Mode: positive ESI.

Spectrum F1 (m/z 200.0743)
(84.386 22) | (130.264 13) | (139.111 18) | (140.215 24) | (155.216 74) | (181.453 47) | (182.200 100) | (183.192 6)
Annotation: Best ion formula, uncertain: C9H14NO2S+. Some main peaks are unassigned, so the spectrum may be mixed. RT 166 s.

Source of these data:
Source: Homo sapiens
Instrument: LTQ Orbitrap Velos
Study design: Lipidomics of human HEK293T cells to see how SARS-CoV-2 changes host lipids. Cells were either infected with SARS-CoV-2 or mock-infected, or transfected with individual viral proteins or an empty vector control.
Sample metadata: material: cells; strain: HEK293T; treatment: viral protein NSP10 plasmid; time: 48 h
Data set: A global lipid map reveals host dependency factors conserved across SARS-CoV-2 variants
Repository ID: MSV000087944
